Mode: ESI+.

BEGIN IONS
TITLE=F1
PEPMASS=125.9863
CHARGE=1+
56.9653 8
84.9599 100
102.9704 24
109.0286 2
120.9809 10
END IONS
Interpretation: Probably not a sample metabolite as such: calcium adduct ion, CaC3H4NO2+. RT 3.1 min.

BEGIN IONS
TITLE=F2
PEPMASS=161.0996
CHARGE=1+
55.0547 5 C4H7+
57.0704 6 C4H9+
58.9955 2
61.0112 2
62.9903 9 CH3OS+
67.0546 4 C5H7+
69.0702 58 C5H9+
70.0736 1
73.0110 3 C3H5S+
77.0058 33 C2H5OS+
79.0215 4 C2H7OS+
83.0857 4 C6H11+
85.1013 2
87.0264 3 C4H7S+
91.0213 9 C3H7OS+
101.0421 2
105.0371 3 C4H9OS+
109.1012 5 C8H13+
111.1169 9 C8H15+
161.0997 100 C8H17OS+ (precursor)
END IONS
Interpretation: Ion C8H17OS+, likely [M+H]+ of C8H16OS; structure open. RT 2.9 min.
Possible structures for C8H16OS [M+H]+ (probability): 1-sulfinyloctane, CCCCCCCC=S=O (0.22); 3-butyl-1-oxido-2,3,4,5-tetrahydrothiophen-1-ium, CCCCC1CC[S+]([O-])C1 (0.04); 2,4,6-trimethylthiane 1-oxide, CC1CC(C)S(=O)C(C)C1 (0.04); not listed (0.70)

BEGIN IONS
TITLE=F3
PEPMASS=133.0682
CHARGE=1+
55.0547 25 C4H7+
56.9653 1
58.9955 3 C2H3S+
61.0110 1
62.9903 27 CH3OS+
67.0545 1
69.0703 1
71.0858 6 C5H11+
73.0109 5 C3H5S+
74.9312 21
77.0058 35 C2H5OS+
79.0544 2 C6H7+
81.0701 8 C6H9+
83.0857 30 C6H11+
84.0888 1
89.0020 1
89.0130 1
91.0213 4 C3H7OS+
91.0542 2
98.0180 1
105.0699 4
115.0576 1
133.0682 100 C6H13OS+ (precursor)
END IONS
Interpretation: Ion formula probably C6H13OS+. RT 2.7 min.
Possible structures for C6H12OS [M+H]+ (probability): 1-sulfinylhexane, CCCCCC=S=O (0.17); 3-methyl-1-sulfinylpentane, CCC(C)CC=S=O (0.04); not listed (0.79)

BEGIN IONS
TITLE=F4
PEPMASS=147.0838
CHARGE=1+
55.0548 30 C4H7+
56.0581 1
58.9955 2 C2H3S+
61.0111 2 C2H5S+
62.9903 12 CH3OS+
65.0060 1
67.0546 2 C5H7+
69.0702 8 C5H9+
73.0109 3 C3H5S+
77.0058 37 C2H5OS+
83.0857 1
85.1013 5 C6H13+
87.0264 6 C4H7S+
91.0213 7 C3H7OS+
95.0855 8 C7H11+
97.1012 33 C7H13+
98.1046 1
105.0370 2 C4H9OS+
124.0150 1
147.0839 100 C7H15OS+ (precursor)
END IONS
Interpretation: Ion C7H15OS+, likely [M+H]+ of C7H14OS; structure open. RT 2.8 min.

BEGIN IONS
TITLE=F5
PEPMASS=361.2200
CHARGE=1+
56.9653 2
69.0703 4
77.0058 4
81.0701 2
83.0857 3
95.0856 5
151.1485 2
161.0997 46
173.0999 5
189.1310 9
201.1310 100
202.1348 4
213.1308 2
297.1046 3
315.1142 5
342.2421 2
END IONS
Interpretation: Candidate ion formulas, none certain: C22H33O2S+, score 0.67. If C22H33O2S+: fragments: 201.1310 C11H21OS+, 189.1310 C10H21OS+, 173.0999 C9H17OS+, 161.0997 C8H17OS+, 95.0856 C7H11+, 69.0703 C5H9+. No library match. RT 2.9 min.

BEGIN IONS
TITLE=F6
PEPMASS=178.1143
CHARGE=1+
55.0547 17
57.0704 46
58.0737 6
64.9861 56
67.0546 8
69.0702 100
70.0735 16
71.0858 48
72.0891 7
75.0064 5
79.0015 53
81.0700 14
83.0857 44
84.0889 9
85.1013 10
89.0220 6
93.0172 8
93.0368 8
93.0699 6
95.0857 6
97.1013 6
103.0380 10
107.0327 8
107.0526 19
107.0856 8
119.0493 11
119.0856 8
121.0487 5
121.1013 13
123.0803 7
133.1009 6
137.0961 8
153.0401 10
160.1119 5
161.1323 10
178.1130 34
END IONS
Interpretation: Formula: undetermined. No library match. RT 2.8 min.

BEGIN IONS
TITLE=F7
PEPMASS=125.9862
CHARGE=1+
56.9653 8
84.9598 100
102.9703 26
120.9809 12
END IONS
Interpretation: Probably not a sample metabolite as such: calcium adduct ion, CaC3H4NO2+. RT 2.8 min.

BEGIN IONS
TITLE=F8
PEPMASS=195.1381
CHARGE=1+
55.0547 9 C4H7+
56.9653 13
58.0656 22
67.0546 14 C5H7+
69.0702 20 C5H9+
81.0701 37 C6H9+
83.0493 7 C5H7O+
83.0857 31 C6H11+
89.0597 9
93.0700 37 C7H9+
95.0857 40 C7H11+
97.0648 27 C6H9O+
97.9916 8
107.0856 43 C8H11+
109.1013 23 C8H13+
111.0809 10 C7H11O+
119.0856 8 C9H11+
121.1013 31 C9H13+
123.1170 22 C9H15+
133.1015 8 C10H13+
135.0442 60
135.0806 9 C9H11O+
135.1169 50 C10H15+
136.0476 10
137.0965 9 C9H13O+
139.0760 10 C8H11O2+
149.1327 96 C11H17+
150.0638 11
153.0909 9 C9H13O2+
153.1273 9 C10H17O+
159.1169 17 C12H15+
162.0501 9
167.1433 100 C11H19O+
177.0745 8
177.1276 36 C12H17O+
195.1381 31 C12H19O2+ (precursor)
END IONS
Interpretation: Ion C12H19O2+, likely [M+H]+ of C12H18O2; structure open. RT 3.1 min.

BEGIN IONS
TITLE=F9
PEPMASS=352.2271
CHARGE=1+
57.0703 3 C4H9+
59.0496 2 C3H7O+
69.0703 1 C5H9+
70.0655 1
71.0858 1 C5H11+
79.0214 3
80.9480 2
81.0700 1
83.0860 2 C6H11+
95.0854 1 C7H11+
101.0598 22 C5H9O2+
102.0632 2
109.1012 1 C8H13+
161.0984 2
163.0957 1
175.1151 4
177.1309 11
189.1306 6
190.1349 1
191.1264 1
223.1138 1
238.1225 1 C16H16NO+
252.1373 3
266.1548 4 C18H20NO+
280.1705 5 C19H22NO+
291.1603 1
294.1844 5
305.1784 2
306.2209 1 C22H28N+
308.1994 1
320.2002 2 C22H26NO+
321.2081 1
334.1795 1
334.2158 12 C23H28NO+
335.2193 1
352.2274 100 C23H30NO2+ (precursor)
END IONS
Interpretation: Ion formula probably C23H30NO2+. This scan alone may not settle the call. RT 3.0 min.

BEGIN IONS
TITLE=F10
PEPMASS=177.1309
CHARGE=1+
57.0704 100 C4H9+
58.0737 2
65.0060 2
71.0859 3
79.0214 55 C2H7OS+
177.1310 40 C9H21OS+ (precursor)
END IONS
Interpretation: Ion C9H21OS+, likely [M+H]+ of C9H20OS; structure open. RT 3.1 min.

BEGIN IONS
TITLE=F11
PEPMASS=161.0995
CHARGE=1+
55.0547 5 C4H7+
57.0704 6 C4H9+
58.9955 2
61.0110 1
62.9903 10 CH3OS+
67.0546 4 C5H7+
69.0702 57 C5H9+
70.0735 2
73.0109 3 C3H5S+
77.0058 30 C2H5OS+
79.0214 3 C2H7OS+
83.0856 4 C6H11+
85.1012 2
87.0264 3 C4H7S+
91.0213 9 C3H7OS+
101.0420 3 C5H9S+
105.0371 2 C4H9OS+
109.1013 5 C8H13+
111.1169 8 C8H15+
161.0996 100 C8H17OS+ (precursor)
END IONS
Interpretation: Ion C8H17OS+, likely [M+H]+ of C8H16OS; structure open. RT 2.5 min.
Possible structures for C8H16OS [M+H]+ (probability): 1-sulfinyloctane, CCCCCCCC=S=O (0.22); 3-butyl-1-oxido-2,3,4,5-tetrahydrothiophen-1-ium, CCCCC1CC[S+]([O-])C1 (0.04); 2,4,6-trimethylthiane 1-oxide, CC1CC(C)S(=O)C(C)C1 (0.04); not listed (0.70)

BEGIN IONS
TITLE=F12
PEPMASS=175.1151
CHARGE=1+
55.0547 9 C4H7+
57.0704 8 C4H9+
58.9954 1
61.0110 1
62.9903 5 CH3OS+
67.0546 2 C5H7+
69.0702 45 C5H9+
70.0735 1
71.0858 2 C5H11+
73.0109 3 C3H5S+
75.0265 1
77.0058 29 C2H5OS+
79.0214 2 C2H7OS+
81.0700 7 C6H9+
83.0856 22 C6H11+
87.0264 3 C4H7S+
91.0212 8 C3H7OS+
97.1012 7 C7H13+
101.0420 4 C5H9S+
105.0369 3 C4H9OS+
115.0576 2
119.0527 2 C5H11OS+
123.1167 2 C9H15+
125.1324 2
175.1152 100 C9H19OS+ (precursor)
END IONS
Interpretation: Ion C9H19OS+, likely [M+H]+ of C9H18OS; structure open. RT 2.6 min.

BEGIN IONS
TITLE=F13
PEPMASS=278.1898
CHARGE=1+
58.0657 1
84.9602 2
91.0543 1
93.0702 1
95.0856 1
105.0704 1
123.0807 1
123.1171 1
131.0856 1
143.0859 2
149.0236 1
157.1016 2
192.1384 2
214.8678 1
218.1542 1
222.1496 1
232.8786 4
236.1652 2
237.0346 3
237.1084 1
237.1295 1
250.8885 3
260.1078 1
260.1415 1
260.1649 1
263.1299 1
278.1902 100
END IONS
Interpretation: Ion formula probably C20H24N+. This scan alone may not settle the call. RT 3.0 min.

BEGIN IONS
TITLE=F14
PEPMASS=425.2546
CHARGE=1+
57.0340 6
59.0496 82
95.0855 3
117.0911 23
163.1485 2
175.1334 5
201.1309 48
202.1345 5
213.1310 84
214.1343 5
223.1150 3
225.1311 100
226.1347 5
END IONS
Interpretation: Possibly a dimer of the ion at 213.1310. Candidate ion formulas, none certain: C24H41O2S2+, score 0.59. If C24H41O2S2+: peaks explained: 225.1311 C13H21OS+, 213.1310 C12H21OS+, 201.1309 C11H21OS+, 117.0911 C6H13O2+, 59.0496 C3H7O+, 57.0340 C3H5O+. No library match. RT 3.0 min.

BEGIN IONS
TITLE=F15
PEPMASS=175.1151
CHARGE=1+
55.0548 5 C4H7+
57.0704 10 C4H9+
58.9955 1
62.9903 21 CH3OS+
67.0546 2 C5H7+
69.0702 32 C5H9+
71.0858 8 C5H11+
73.0110 1
77.0058 16 C2H5OS+
81.0700 4 C6H9+
83.0857 15 C6H11+
87.0264 3 C4H7S+
91.0213 3 C3H7OS+
97.1011 1
101.0421 3 C5H9S+
105.0369 2 C4H9OS+
115.0578 1
119.0526 2 C5H11OS+
123.1169 1
133.0683 1
175.1152 100 C9H19OS+ (precursor)
END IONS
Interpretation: Ion C9H19OS+, likely [M+H]+ of C9H18OS; structure open. RT 2.8 min.

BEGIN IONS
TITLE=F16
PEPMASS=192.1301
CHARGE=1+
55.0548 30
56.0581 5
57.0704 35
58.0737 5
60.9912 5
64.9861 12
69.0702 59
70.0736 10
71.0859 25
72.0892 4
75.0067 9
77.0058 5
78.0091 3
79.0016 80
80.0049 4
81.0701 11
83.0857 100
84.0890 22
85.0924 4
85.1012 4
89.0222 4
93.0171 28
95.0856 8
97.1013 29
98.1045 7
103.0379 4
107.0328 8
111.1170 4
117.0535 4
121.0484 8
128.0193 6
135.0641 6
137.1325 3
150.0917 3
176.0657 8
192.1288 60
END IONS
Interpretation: Formula: undetermined. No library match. RT 2.9 min.

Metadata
Source given for the study: environmental samples
Instrument: Q Exactive
Preparation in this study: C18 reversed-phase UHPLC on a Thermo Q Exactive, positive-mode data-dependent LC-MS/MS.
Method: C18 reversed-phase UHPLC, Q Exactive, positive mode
Study: EMP 500 Metabolomics
